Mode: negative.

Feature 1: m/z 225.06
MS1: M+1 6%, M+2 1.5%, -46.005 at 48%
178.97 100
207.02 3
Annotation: Tentative composition C7H13O8-. This scan alone may not settle the call. Observed at 18.1 min. Collision energy 35.

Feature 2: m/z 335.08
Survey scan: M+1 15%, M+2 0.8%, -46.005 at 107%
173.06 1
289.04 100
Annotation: Tentative composition C16H15O8-. This ion alone may not settle the call. Observed at 19.1 min. Collision energy 35.

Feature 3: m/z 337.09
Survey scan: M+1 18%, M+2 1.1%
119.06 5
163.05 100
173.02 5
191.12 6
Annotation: Ion formula C16H17O8-; adduct and structure open. This scan alone may not settle the call. Observed at 18.5 min. Collision energy 35.

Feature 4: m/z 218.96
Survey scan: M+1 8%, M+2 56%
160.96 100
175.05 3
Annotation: Ion formula C8H5Cl2O3-; adduct and structure open. Observed at 18.0 min. Collision energy 35.

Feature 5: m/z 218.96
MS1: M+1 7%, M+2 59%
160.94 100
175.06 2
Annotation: Tentative composition C8H5Cl2O3-. Observed at 18.1 min. Collision energy 35.

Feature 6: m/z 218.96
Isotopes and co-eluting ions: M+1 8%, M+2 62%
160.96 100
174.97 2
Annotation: Tentative composition C8H5Cl2O3-. Observed at 17.9 min. Collision energy 35.

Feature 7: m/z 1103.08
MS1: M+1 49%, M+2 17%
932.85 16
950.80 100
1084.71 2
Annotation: Tentative composition C48H31O31-. This scan alone may not settle the call. Observed at 20.7 min. Collision energy 35.

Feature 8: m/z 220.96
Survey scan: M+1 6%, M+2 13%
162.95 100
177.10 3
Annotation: Ion formula C8H5Cl2O3-; adduct and structure open. What was isolated is the M+2 isotope of that ion. Observed at 17.9 min. Collision energy 35.

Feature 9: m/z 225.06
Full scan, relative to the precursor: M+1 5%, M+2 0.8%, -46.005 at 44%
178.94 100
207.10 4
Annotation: Tentative composition C7H13O8-. This ion alone may not settle the call. Observed at 20.8 min. Collision energy 35.

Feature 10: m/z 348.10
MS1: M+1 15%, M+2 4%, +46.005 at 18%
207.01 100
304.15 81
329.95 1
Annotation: Tentatively Ampicillin, CC1(C)SC2C(NC(=O)C(N)c3ccccc3)C(=O)N2C1C(=O)O or a related isomer (C16H19N3O4S, [M-H]-). This scan alone may not settle the call. (p = 0.54). Observed at 17.9 min. Collision energy 35.
Chance of each structure for C16H19N3O4S [M-H]-: Ampicillin, CC1(C)SC2C(NC(=O)C(N)c3ccccc3)C(=O)N2C1C(=O)O 54%; Penicillin T, CC1(C)SC2C(NC(=O)Cc3ccc(N)cc3)C(=O)N2C1C(=O)O 4%; other 42%

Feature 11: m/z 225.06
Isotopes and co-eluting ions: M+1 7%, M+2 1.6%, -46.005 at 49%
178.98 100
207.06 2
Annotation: Tentative composition C7H13O8-. This scan alone may not settle the call. Observed at 18.1 min. Collision energy 35.

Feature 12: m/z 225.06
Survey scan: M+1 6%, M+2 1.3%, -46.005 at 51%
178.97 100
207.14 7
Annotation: Tentative composition C7H13O8-. This ion alone may not settle the call. Observed at 20.7 min. Collision energy 35.

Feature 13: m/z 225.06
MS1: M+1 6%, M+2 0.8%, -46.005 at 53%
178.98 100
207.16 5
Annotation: Tentative composition C7H13O8-. This ion alone may not settle the call. Observed at 20.8 min. Collision energy 35.

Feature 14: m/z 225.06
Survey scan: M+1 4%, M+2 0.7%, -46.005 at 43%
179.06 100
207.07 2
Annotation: Tentative composition C7H13O8-. (p = 0.89). Observed at 18.2 min. Collision energy 35.

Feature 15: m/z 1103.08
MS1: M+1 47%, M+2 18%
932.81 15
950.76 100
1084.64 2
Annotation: Tentative composition C48H31O31-. This scan alone may not settle the call. Observed at 20.7 min. Collision energy 35.

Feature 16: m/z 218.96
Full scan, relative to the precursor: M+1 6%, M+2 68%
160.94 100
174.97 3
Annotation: Likely formula C8H6Cl2O3 ([M-H]-, ion C8H5Cl2O3-). Observed at 17.9 min. Collision energy 35.

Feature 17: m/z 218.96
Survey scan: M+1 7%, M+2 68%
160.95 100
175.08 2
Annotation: Tentative composition C8H5Cl2O3-. Observed at 18.7 min. Collision energy 35.

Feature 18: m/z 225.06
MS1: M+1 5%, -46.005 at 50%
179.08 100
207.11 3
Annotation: Tentative composition C7H13O8-. This scan alone may not settle the call. Observed at 18.4 min. Collision energy 35.

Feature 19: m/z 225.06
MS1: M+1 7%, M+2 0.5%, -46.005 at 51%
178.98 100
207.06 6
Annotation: Tentative composition C7H13O8-. This ion alone may not settle the call. Observed at 20.8 min. Collision energy 35.

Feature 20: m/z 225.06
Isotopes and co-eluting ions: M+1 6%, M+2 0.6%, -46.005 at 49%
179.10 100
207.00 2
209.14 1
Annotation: Tentative composition C7H13O8-. This scan alone may not settle the call. Observed at 18.2 min. Collision energy 35.

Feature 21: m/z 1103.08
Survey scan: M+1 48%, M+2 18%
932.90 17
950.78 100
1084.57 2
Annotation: Tentative composition C48H31O31-. This scan alone may not settle the call. Observed at 20.6 min. Collision energy 35.

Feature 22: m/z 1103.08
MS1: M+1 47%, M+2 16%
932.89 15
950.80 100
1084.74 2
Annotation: Tentative composition C48H31O31-. This scan alone may not settle the call. Observed at 20.6 min. Collision energy 35.

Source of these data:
Listed for the study as a whole: Jatropha curcas, blank sample
Acquired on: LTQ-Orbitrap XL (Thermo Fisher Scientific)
This injection: organism: Jatropha curcas; isolate: KDRI2022_SE15_JC0001; dev stage: stage 1 (female flower-buds); tissue: fruit
Study: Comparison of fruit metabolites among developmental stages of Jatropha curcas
